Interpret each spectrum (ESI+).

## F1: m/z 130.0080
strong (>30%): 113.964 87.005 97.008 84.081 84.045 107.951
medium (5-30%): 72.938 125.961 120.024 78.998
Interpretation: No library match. Formula: undetermined. RT 0.7 min.

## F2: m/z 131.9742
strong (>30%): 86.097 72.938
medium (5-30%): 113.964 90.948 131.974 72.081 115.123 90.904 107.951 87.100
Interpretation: Reads as iron adduct ion (FeC2H6NO2+). (p = 0.97). RT 0.9 min.

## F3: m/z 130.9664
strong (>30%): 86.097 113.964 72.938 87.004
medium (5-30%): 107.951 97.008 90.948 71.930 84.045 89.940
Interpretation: Reads as iron adduct ion (FeC2H5NO2+). (p = 0.97). RT 1.1 min.

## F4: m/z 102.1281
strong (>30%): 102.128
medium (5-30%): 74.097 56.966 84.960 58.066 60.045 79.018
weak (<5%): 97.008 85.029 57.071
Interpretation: Tentatively Triethylamine, CCN(CC)CC (C6H15N, [M+H]+). RT 1.2 min.

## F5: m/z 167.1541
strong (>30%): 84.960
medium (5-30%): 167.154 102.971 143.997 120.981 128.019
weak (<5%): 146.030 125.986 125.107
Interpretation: Tentative composition C10H19N2+. The call may need more than this one scan. Much of the strong signal is not assigned to this ion. RT 1.4 min.

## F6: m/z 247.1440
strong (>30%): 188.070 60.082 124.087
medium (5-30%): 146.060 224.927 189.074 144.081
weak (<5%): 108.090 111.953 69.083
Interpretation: Ion formula C14H19N2O2+; adduct and structure open. Likely class: Carboxylic acids and derivatives. A better scan would help confirm this. (p = 0.98). RT 1.4 min.
Peak assignments: 188.070: C11H10NO2+ (C3H9N lost); 146.060: C9H8NO+ (C5H11NO lost); 144.081: C10H10N+ (C4H9NO2 lost); 60.082: C3H10N+ (C11H9NO2 lost)

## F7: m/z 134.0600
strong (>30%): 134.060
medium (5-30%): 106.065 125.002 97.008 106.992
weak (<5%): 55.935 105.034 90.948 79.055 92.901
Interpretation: Ion formula C8H8NO+; adduct and structure open. RT 1.5 min.

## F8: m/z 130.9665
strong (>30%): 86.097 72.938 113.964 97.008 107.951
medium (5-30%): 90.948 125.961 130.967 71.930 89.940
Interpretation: Reads as iron adduct ion (FeC2H5NO2+). (p = 0.97). RT 1.6 min.

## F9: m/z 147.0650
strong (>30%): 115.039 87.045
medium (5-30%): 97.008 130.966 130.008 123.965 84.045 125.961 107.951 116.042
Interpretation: Tentatively Dimethyl succinate, COC(=O)CCC(=O)OC (C6H10O4, [M+H]+). Likely class: Fatty Acyls. (p = 0.69). RT 1.9 min.
Peak assignments: 115.039: C5H7O3+ (CH4O lost); 87.045: C4H7O2+ (C2H4O2 lost)
Chance of each structure for C6H10O4 [M+H]+: Dimethyl succinate, COC(=O)CCC(=O)OC: 0.69; methyl 4-methoxy-2-oxobutanoate, COCCC(=O)C(=O)OC: 0.04; Monomethyl glutaric acid, COC(=O)CCCC(=O)O: 0.03; not listed: 0.24

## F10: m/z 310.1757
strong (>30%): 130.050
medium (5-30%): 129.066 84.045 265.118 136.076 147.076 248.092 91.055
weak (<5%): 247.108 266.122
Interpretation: Tentative composition C15H24N3O4+. Likely class: Carboxylic acids and derivatives. (p = 0.89). RT 1.9 min.
Peak assignments: 265.118: C13H17N2O4+ (C2H7N lost); 147.076: C5H11N2O3+ (C10H13NO lost); 136.076: C8H10NO+ (C7H14N2O3 lost); 130.050: C5H8NO3+ (C10H16N2O lost); 129.066: C5H9N2O2+ (C10H15NO2 lost); 91.055: C7H7+; 84.045: C4H6NO+

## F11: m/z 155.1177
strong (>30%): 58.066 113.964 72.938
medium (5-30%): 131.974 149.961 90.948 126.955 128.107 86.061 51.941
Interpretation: Likely formula C8H14N2O ([M+H]+, ion C8H15N2O+). Much of the strong signal is not assigned to this ion. RT 1.9 min.

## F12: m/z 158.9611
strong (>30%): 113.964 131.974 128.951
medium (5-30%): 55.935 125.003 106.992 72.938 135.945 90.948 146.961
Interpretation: Reads as inorganic or metal-containing ion. (p = 0.80). RT 2.0 min.

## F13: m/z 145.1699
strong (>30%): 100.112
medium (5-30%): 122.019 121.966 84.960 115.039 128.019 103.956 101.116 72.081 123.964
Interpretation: Likely formula C8H20N2 ([M+H]+, ion C8H21N2+). Likely class: Organonitrogen compounds. (p = 0.90). RT 2.0 min.
Peak assignments: 100.112: C6H14N+ (C2H7N lost); 72.081: C4H10N+ (C4H11N lost)
Chance of each structure for C8H20N2 [M+H]+: N,N'-diethylbutane-1,4-diamine, CCNCCCCNCC: 0.27; not listed: 0.73

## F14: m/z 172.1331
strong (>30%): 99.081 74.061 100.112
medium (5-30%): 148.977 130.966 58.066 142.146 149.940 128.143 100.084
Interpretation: Likely formula C9H17NO2 ([M+H]+, ion C9H18NO2+). (p = 0.86). RT 2.1 min.
Peak assignments: 128.143: C8H18N+ (CO2 lost); 100.112: C6H14N+ (C3H4O2 lost); 99.081: C6H11O+ (C3H7NO lost); 74.061: C3H8NO+ (C6H10O lost); 58.066: C3H8N+ (C6H10O2 lost)

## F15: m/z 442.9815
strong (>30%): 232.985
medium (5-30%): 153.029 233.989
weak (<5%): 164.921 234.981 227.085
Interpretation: Reads as inorganic or metal-containing ion. (p = 0.80). RT 2.2 min.

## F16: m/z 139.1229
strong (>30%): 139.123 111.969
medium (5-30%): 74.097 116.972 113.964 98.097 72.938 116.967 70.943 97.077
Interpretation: Tentative composition C8H15N2+. The call may need more than this one scan. RT 2.3 min.

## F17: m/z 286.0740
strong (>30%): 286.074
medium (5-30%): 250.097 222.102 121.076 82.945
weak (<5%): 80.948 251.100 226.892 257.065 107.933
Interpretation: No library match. Formula: undetermined. Losses from the precursor: HCl to 250.097. Small ions: 121.076 C7H9N2+. RT 2.3 min.

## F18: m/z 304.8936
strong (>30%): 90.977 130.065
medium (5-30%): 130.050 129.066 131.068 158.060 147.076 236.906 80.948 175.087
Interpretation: Reads as inorganic or metal-containing ion. A better scan would help confirm this. (p = 0.63). RT 2.3 min.

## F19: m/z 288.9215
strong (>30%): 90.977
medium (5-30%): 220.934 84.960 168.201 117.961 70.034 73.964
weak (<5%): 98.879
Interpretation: Reads as inorganic or metal-containing ion. (p = 0.80). RT 2.4 min.

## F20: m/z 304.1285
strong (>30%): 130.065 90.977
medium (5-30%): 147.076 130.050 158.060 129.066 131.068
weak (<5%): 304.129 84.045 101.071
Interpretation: [M+H]+ of C15H17N3O4, probably indol-3-ylacetylglutamine, NC(=O)CCC(NC(=O)Cc1c[nH]c2ccccc12)C(=O)O. Likely class: Carboxylic acids and derivatives. (p = 0.72). RT 2.4 min.
Peak assignments: 304.129: precursor; 158.060: C10H8NO+ (C5H10N2O3 lost); 147.076: C5H11N2O3+ (C10H7NO lost); 130.065: C9H8N+ indolylmethyl (quinolinium); 130.050: C5H8NO3+ (C10H10N2O lost); 129.066: C5H9N2O2+ (C10H9NO2 lost); 84.045: C4H6NO+
Chance of each structure for C15H17N3O4 [M+H]+: indol-3-ylacetylglutamine, NC(=O)CCC(NC(=O)Cc1c[nH]c2ccccc12)C(=O)O: 0.72; not listed: 0.28

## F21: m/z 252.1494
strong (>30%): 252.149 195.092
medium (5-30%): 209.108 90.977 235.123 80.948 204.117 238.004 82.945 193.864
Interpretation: Tentatively N-demethylmirtazapine, c1ccc2c(c1)Cc1cccnc1N1CCNCC21 (C16H17N3, [M+H]+). (p = 0.56). RT 2.4 min.
Peak assignments: 252.149: precursor; 235.123: C16H15N2+ (NH3 lost); 209.108: C14H13N2+ (C2H5N lost); 195.092: C13H11N2+ (C3H7N lost)
Chance of each structure for C16H17N3 [M+H]+: N-demethylmirtazapine, c1ccc2c(c1)Cc1cccnc1N1CCNCC21: 0.56; Cc1cc2c3ccccc3nc-2c2n1C(C)NCC2: 0.11; not listed: 0.33

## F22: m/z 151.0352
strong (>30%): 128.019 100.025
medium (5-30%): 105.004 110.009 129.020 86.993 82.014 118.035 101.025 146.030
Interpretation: Reads as magnesium adduct ion (MgC5H7N2O2+). (p = 0.79). RT 2.5 min.

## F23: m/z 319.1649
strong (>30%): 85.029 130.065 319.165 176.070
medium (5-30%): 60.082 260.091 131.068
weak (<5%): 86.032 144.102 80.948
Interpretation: Tentatively C[N+](C)(C)CC(CC(=O)[O-])OC(=O)Cc1c[nH]c2ccccc12 (C17H22N2O4, [M+H]+). Likely class: Indoles and derivatives. (p = 0.62). RT 2.6 min.
Peak assignments: 319.165: precursor; 260.091: C14H14NO4+ (C3H9N lost); 176.070: C10H10NO2+ (C7H13NO2 lost); 144.102: C7H14NO2+ (C10H9NO2 lost); 130.065: C9H8N+ (C8H15NO4 lost); 85.029: C4H5O2+; 60.082: C3H10N+
Chance of each structure for C17H22N2O4 [M+H]+: C[N+](C)(C)CC(CC(=O)[O-])OC(=O)Cc1c[nH]c2ccccc12: 0.62; not listed: 0.38

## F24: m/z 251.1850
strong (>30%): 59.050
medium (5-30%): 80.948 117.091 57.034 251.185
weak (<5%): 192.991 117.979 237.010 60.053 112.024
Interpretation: Tentatively Tetrapropylene glycol, CC(O)COC(C)COC(C)COC(C)CO (C12H26O5, [M+H]+). Likely class: Organooxygen compounds. (p = 0.50). RT 2.7 min.
Peak assignments: 251.185: precursor; 117.091: C6H13O2+ (C6H14O3 lost); 59.050: C3H7O+ (C9H20O4 lost); 57.034: C3H5O+ (C9H22O4 lost)
Chance of each structure for C12H26O5 [M+H]+: Tetrapropylene glycol, CC(O)COC(C)COC(C)COC(C)CO: 0.50; CC(O)COC(C)COCC(C)OCC(C)O: 0.05; 1-[2-[2-(2-hydroxypropoxy)propoxy]propoxy]propan-2-ol, CC(O)COCC(C)OCC(C)OCC(C)O: 0.05; CC(O)COCC(C)OC(C)COCC(C)O: 0.05; not listed: 0.35

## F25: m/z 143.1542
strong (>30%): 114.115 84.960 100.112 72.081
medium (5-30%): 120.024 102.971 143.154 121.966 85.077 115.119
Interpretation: Likely formula C8H18N2 ([M+H]+, ion C8H19N2+). (p = 0.74). RT 2.8 min.
Peak assignments: 143.154: precursor; 100.112: C6H14N+ (C2H5N lost); 85.077: C4H9N2+ (C4H10 lost); 72.081: C4H10N+ (C4H9N lost)

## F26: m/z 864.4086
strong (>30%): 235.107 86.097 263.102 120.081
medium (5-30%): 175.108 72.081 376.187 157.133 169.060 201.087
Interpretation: Likely formula C38H57N9O14 ([M+H]+, ion C38H58N9O14+). (p = 0.74). RT 2.9 min.
Peak assignments: 376.187: C19H26N3O5+; 263.102: C13H15N2O4+; 235.107: C12H15N2O3+; 201.087: C8H13N2O4+; 175.108: C7H15N2O3+; 169.060: C7H9N2O3+; 157.133: C8H17N2O+; 120.081: C8H10N+; 86.097: C5H12N+; 72.081: C4H10N+
Chance of each structure for C38H57N9O14 [M+H]+: CC(C)CC(NC(=O)C(Cc1ccccc1)NC(=O)C(N)CC(=O)O)C(=O)NC(C)C(=O)NC(CCC(=O)O)C(=O)NCC(=O)NCC(=O)NCC(=O)NC(C(=O)O)C(C)C (in silico): 0.17; not listed: 0.83

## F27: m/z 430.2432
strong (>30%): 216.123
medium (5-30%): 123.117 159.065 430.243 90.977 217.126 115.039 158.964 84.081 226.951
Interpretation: [M+H]+ of C21H35NO8, probably COC(=O)CCC(=O)OCCN1C(C)(C)CC(OC(=O)CCC(=O)OC)CC1(C)C. Likely class: Carboxylic acids and derivatives. (p = 0.76). RT 2.9 min.
Peak assignments: 430.243: precursor; 216.123: C10H18NO4+; 159.065: C7H11O4+; 123.117: C9H15+; 115.039: C5H7O3+; 84.081: C5H10N+ tetrahydropyridinium (piperidine type)
Chance of each structure for C21H35NO8 [M+H]+: COC(=O)CCC(=O)OCCN1C(C)(C)CC(OC(=O)CCC(=O)OC)CC1(C)C: 0.76; not listed: 0.24

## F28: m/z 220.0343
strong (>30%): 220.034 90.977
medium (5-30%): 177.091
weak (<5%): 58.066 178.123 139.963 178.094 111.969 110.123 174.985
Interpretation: Reads as inorganic or metal-containing ion. (p = 0.80). RT 3.1 min.

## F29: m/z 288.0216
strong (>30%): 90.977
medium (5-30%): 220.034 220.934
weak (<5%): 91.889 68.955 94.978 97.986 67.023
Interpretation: Reads as inorganic or metal-containing ion. (p = 0.80). RT 3.1 min.

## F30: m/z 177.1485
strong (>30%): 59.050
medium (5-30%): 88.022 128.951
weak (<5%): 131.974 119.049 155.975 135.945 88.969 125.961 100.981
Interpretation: Tentative composition C9H21O3+. Likely class: Organooxygen compounds. (p = 0.85). RT 3.1 min.
Peak assignments: 59.050: C3H7O+ (C6H14O2 lost)

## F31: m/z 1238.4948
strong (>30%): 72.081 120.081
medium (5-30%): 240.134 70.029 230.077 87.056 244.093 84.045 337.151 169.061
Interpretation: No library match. Formula: undetermined. Small ions: 169.061 C7H9N2O3+, 120.081 C8H10N+. Possible markers: 120.081 (phenylalanine immonium). RT 3.1 min.

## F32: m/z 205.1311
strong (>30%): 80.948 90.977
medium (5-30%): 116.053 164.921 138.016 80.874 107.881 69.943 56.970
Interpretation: Tentative composition C10H18N2NaO+. Another ion of the same compound would help confirm this. Much of the strong signal is not assigned to this ion. RT 3.2 min.

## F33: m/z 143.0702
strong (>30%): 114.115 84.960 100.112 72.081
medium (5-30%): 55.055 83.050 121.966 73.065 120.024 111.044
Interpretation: Ion formula C7H11O3+; adduct and structure open. Possibly formed in the source. Much of the strong signal is not assigned to this ion. RT 3.2 min.

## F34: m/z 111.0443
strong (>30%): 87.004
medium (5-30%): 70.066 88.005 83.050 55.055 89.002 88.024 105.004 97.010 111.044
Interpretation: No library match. Formula: undetermined. Losses from the precursor: CO to 83.050. RT 3.2 min.

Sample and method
Source: Homo sapiens
Instrument: Q Exactive
Study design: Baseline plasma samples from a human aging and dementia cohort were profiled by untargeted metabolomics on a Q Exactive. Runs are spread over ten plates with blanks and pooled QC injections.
Material: blood plasma
Project: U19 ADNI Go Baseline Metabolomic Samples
Tags: plasma
